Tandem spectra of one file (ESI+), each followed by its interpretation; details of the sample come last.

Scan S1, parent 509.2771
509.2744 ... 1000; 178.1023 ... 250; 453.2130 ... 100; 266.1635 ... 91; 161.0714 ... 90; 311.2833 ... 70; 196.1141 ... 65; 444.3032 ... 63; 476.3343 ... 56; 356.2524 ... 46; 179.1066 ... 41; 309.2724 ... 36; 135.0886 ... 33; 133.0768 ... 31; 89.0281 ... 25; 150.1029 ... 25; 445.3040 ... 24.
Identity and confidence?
Mass differences fit C4H8 to 453.2130. Low-mass fragments fit 150.1029 C8H12N3+. Elutes at 205 s.

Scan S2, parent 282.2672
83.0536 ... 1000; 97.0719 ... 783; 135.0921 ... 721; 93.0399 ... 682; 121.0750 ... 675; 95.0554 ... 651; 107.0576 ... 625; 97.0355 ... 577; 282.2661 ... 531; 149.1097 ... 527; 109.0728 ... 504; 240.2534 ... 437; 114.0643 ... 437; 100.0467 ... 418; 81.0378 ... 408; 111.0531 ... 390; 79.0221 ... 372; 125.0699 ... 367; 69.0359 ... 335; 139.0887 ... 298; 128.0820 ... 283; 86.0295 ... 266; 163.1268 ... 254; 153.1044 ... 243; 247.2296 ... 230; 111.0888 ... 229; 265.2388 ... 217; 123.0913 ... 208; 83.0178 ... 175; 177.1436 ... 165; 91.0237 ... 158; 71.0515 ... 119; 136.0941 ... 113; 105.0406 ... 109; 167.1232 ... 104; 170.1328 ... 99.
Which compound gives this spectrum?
Mass differences fit H2O + NH3 to 247.2296. Elutes at 265 s.

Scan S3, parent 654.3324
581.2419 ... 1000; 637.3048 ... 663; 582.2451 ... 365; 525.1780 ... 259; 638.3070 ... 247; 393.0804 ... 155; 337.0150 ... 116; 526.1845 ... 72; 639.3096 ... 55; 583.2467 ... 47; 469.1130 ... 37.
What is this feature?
Tentative composition C33H54NO8P2+. The call may need more than this one scan. Elutes at 286 s.
Peak formulas, by exact mass: 581.2419 C29H43O8P2+ | 637.3048 C33H51O8P2+
Candidates for C33H50O8P2 [M+NH4]+, with the chance of each: CC(C)(C)c1ccc(OP2(=O)OCC3(CO2)COP(=O)(Oc2ccc(C(C)(C)C)cc2C(C)(C)C)OC3)c(C(C)(C)C)c1 30% | not listed 70%

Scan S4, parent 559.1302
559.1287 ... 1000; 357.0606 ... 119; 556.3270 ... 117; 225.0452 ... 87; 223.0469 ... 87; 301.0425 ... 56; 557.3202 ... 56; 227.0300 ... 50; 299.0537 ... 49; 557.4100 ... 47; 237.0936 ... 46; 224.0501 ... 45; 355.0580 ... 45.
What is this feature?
Tentative composition C26H25ClN6NaO3S+. A better scan would help confirm this. Elutes at 303 s.
Candidates for C26H25ClN6O3S [M+Na]+, with the chance of each: N#CCCN(C1CCCC1)S(=O)(=O)c1ccc(Nc2ncc3c(n2)-c2ccc(Cl)cc2NC(=O)C3)cc1 8% | [C-]#[N+]CCN(C1CCCC1)S(=O)(=O)c1ccc(Nc2ncc3c(n2)-c2ccc(Cl)cc2NC(=O)C3)cc1 3% | not listed 89%

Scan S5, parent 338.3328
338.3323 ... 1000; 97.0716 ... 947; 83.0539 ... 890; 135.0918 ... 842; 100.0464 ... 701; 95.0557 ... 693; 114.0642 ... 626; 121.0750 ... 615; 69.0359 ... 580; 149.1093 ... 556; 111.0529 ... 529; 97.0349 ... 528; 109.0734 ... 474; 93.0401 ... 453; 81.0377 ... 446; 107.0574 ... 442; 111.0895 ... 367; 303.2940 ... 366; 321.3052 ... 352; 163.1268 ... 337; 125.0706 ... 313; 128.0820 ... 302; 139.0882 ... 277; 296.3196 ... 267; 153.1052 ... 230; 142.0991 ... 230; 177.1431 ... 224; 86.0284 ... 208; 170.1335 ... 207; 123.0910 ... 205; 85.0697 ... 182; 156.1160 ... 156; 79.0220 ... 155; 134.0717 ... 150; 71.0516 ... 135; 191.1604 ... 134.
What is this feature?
Mass differences fit NH3 to 321.3052, H2O + NH3 to 303.2940. Low-mass fragments fit 135.0918 C8H11N2+, 128.0820 C5H10N3O+, 125.0706 C6H9N2O+. Elutes at 356 s.

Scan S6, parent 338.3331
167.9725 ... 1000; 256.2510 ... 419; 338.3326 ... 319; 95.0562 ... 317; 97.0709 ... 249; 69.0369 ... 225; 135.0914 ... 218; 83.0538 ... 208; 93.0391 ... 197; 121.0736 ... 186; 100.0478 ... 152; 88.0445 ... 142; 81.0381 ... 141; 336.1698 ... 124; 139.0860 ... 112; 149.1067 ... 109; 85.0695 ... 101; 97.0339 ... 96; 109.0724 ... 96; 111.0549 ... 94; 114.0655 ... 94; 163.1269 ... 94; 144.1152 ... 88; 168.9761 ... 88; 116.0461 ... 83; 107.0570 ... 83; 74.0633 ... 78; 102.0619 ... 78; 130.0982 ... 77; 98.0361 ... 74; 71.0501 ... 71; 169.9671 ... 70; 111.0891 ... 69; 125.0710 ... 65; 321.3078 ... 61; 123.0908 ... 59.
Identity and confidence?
Low-mass fragments fit 135.0914 C8H11N2+, 125.0710 C6H9N2O+, 111.0549 C5H7N2O+. Elutes at 390 s.

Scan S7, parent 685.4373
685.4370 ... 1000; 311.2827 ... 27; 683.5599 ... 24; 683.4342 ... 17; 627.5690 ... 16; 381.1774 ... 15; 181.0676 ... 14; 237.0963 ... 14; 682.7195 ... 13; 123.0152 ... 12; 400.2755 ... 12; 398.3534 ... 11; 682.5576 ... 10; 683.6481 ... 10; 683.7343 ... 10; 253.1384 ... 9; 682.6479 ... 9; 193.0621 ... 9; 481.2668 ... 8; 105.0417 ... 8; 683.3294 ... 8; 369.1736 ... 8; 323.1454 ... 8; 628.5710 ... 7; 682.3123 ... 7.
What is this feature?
Ion formula C42H63NaO4P+; adduct and structure open. This ion alone may not settle the call. Elutes at 473 s.

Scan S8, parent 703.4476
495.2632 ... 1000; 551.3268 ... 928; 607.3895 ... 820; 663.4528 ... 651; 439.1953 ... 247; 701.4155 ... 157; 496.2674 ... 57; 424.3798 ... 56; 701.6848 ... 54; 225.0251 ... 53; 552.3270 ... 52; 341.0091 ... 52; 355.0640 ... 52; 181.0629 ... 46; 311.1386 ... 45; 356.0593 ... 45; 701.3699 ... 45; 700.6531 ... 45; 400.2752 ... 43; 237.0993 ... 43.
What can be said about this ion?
Tentative composition C42H65NaO5P+. Elutes at 486 s.
Peak formulas, by exact mass: 311.1386 C14H25NaO4P+ | 495.2632 C28H41NaO4P+

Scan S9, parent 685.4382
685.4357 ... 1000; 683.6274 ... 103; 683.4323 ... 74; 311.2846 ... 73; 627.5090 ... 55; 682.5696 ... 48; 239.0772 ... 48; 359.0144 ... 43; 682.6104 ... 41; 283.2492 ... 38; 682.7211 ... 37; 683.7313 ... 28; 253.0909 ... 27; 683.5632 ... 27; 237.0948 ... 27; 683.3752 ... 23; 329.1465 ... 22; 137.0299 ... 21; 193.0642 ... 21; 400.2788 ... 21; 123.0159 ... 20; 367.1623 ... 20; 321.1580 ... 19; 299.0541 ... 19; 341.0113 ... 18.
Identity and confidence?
Ion formula C42H63NaO4P+; adduct and structure open. This ion alone may not settle the call. Elutes at 510 s.

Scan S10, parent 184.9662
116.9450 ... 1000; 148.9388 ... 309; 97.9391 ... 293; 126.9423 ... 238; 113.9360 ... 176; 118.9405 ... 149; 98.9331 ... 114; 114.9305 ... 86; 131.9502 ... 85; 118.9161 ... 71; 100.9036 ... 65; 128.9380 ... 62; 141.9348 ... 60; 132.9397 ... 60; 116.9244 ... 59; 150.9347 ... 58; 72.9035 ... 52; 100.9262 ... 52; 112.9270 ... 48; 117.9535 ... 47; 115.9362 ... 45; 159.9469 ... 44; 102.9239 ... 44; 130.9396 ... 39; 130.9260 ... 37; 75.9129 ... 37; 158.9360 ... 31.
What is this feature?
Likely inorganic or metal-containing ion. Elutes at 591 s.

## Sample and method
MS platform: impact HD
Study design: Crude extracts of field-collected -cultured Moorena bouillonii and related Lyngbya cyanobacteria from many tropical sites were profiled by LC-MS/MS for molecular networking. Samples include QC and analysis blanks; sites include shrimp-associated and non-associated collections.
Run details: run type: pooled QC
Data set: Moorena bouillonii extracts
